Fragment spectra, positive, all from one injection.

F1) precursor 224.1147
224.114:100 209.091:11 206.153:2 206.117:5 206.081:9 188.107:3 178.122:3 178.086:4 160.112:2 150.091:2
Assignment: C9H14N5O2+; most likely C9H13N5O2 as [M+H]+. No structure assigned. This scan alone may not settle the call. Eluted at 2.2 min.
Fragment ions: 224.114 C9H14N5O2+ precursor; 209.091 C8H11N5O2+•; 206.081 C9H10N4O2+•
Chance of each structure for C9H13N5O2 [M+H]+: 8-(dimethylamino)-3,7-dimethylpurine-2,6-dione, CN(C)c1nc2c(c(=O)[nH]c(=O)n2C)n1C (0.10); none of these (0.90)

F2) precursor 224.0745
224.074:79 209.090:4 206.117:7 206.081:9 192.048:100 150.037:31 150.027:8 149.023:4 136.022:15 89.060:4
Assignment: Neutral losses: CH4O to 192.048. Formula candidates: C11H14NO2S+ (54% of fragment height). The first would be C11H13NO2S as [M+H]+. If C11H14NO2S+: fragments: 192.048 C10H10NOS+, 150.037 C8H8NS+, 136.022 C7H6NS+. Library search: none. Eluted at 1.5 min.

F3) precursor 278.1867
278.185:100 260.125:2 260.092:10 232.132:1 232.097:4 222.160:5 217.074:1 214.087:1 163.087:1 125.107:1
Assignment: Ion formula probably C15H24N3O2+. Another ion of the same compound would help confirm this. Eluted at 2.2 min.

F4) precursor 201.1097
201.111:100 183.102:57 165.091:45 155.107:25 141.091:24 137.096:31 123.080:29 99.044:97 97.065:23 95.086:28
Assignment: C8H18NaO4+; most likely C8H18O4 as [M+Na]+. No structure assigned. Likely class: Organooxygen compounds. Another ion of the same compound would help confirm this. Eluted at 3.1 min.
Fragment ions: 201.111 C8H18NaO4+ precursor; 141.091 C8H13O2+ (H5NaO2 lost); 123.080 C8H11O+ (H7NaO3 lost); 99.044 C5H7O2+ (C3H11NaO2 lost); 97.065 C6H9O+ (C2H9NaO3 lost); 95.086 C7H11+ (CH7NaO4 lost)

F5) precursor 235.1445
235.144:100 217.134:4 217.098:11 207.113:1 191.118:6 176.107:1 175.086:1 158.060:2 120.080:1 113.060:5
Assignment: Ion formula probably C13H19N2O2+. This scan alone may not settle the call. Eluted at 2.6 min.
Fragment ions: 235.144 C13H19N2O2+ precursor; 217.134 C13H17N2O+ (H2O lost); 207.113 C11H15N2O2+ (C2H4 lost); 191.118 C11H15N2O+ (C2H4O lost); 176.107 C11H14NO+ (C2H5NO lost); 175.086 C10H11N2O+ (C3H8O lost); 158.060 C10H8NO+ (C3H11NO lost); 120.080 C8H10N+ (C5H9NO2 lost); 113.060 C6H9O2+ (C7H10N2 lost)

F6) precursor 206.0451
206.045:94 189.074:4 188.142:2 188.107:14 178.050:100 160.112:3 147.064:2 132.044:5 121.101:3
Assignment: Ion formula probably C10H8NO4+. The call may need more than this one scan. Eluted at 2.7 min.
Fragment ions: 206.045 C10H8NO4+ precursor; 178.050 C9H8NO3+ (CO lost); 132.044 C8H6NO+ (C2H2O3 lost)
Chance of each structure for C10H7NO4 [M+H]+: xanthurenic acid, O=C(O)c1cc(O)c2cccc(O)c2n1 (0.31); none of these (0.69)

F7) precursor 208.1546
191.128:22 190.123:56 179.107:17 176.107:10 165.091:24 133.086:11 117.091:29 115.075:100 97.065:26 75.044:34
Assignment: C9H22NO4+; most likely C9H18O4 as [M+NH4]+. No structure assigned. This scan alone may not settle the call. Eluted at 3.2 min.
Fragment ions: 133.086 C6H13O3+ (C3H9NO lost); 117.091 C6H13O2+ (C3H9NO2 lost); 115.075 C6H11O2+ (C3H11NO2 lost); 97.065 C6H9O+ (C3H13NO3 lost); 75.044 C3H7O2+ (C6H15NO2 lost)

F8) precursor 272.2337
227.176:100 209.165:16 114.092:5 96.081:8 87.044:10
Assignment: Neutral losses: C2H7N to 227.176. Formula candidates: C14H30N3O2+ (86% of fragment height). The first would be C14H29N3O2 as [M+H]+. If C14H30N3O2+: fragment formulas: 227.176 C12H23N2O2+, 209.165 C12H21N2O+, 114.092 C6H12NO+, 96.081 C6H10N+, 87.044 C4H7O2+. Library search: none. Eluted at 2.5 min.

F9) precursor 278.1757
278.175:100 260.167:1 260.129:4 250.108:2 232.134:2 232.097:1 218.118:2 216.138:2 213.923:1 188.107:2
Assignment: Ion formula probably C16H24NO3+. Eluted at 1.5 min.
Fragment ions: 278.175 C16H24NO3+ precursor; 232.134 C14H18NO2+ (C2H6O lost); 218.118 C13H16NO2+ (C3H8O lost); 216.138 C14H18NO+ (C2H6O2 lost); 188.107 C12H14NO+ (C4H10O2 lost)

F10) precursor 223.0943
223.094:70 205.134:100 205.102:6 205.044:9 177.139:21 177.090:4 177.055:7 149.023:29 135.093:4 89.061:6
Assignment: Ion formula probably C10H16NaO4+. Another ion of the same compound would help confirm this. Eluted at 3.1 min.

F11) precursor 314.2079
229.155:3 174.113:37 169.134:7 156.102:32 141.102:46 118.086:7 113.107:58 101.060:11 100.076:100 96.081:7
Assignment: Ion formula probably C15H28N3O4+. Eluted at 1.9 min.
Fragment ions: 174.113 C8H16NO3+ (C7H12N2O lost); 169.134 C9H17N2O+ (C6H11NO3 lost); 156.102 C8H14NO2+ (C7H14N2O2 lost); 141.102 C7H13N2O+ (C8H15NO3 lost); 118.086 C5H12NO2+ (C10H16N2O2 lost); 113.107 C6H13N2+; 101.060 C5H9O2+; 100.076 C5H10NO+; 96.081 C6H10N+

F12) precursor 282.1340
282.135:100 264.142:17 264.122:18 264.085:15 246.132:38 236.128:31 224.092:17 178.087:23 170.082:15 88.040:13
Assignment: C14H20NO5+; most likely C14H19NO5 as [M+H]+. No structure assigned. Eluted at 2.1 min.
Fragment ions: 282.135 C14H20NO5+ precursor; 236.128 C13H18NO3+ (CH2O2 lost); 224.092 C11H14NO4+ (C3H6O lost); 178.087 C10H12NO2+ (C4H8O3 lost); 170.082 C8H12NO3+ (C6H8O2 lost); 88.040 C3H6NO2+ (C11H14O3 lost)

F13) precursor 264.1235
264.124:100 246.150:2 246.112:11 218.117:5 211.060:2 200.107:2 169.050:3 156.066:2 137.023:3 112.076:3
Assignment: C14H18NO4+; most likely C14H17NO4 as [M+H]+. No structure assigned. Eluted at 1.6 min.
Fragment ions: 264.124 C14H18NO4+ precursor; 246.112 C14H16NO3+ (H2O lost); 218.117 C13H16NO2+ (CH2O2 lost); 200.107 C13H14NO+ (CH2O2 + H2O lost); 169.050 C8H9O4+ (C6H9N lost); 156.066 C7H10NO3+ (C7H8O lost); 137.023 C7H5O3+ (C7H13NO lost); 112.076 C6H10NO+ (C8H8O3 lost)

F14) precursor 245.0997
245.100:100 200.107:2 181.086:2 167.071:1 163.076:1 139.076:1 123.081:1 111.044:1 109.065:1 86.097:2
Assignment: Fragments with one fitting formula: 109.065 C7H9O+, 86.097 C5H12N+. Possible markers: 86.097 (leucine or isoleucine immonium). No formula scored well. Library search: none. Eluted at 2.9 min.

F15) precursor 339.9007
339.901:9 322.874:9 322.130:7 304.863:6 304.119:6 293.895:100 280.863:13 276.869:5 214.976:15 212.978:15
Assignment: Reads as inorganic or metal-containing ion. Eluted at 3.1 min.

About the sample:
Source given for the study: environmental samples
Acquired on: Q Exactive
Preparation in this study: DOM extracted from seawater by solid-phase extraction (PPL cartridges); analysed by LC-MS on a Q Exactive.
Extract: solid-phase extraction (PPL)
Setting: coral reef
Material: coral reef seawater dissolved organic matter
Method: Q Exactive LC-MS
Study: DOM - Curacao Coral Reef
Keywords: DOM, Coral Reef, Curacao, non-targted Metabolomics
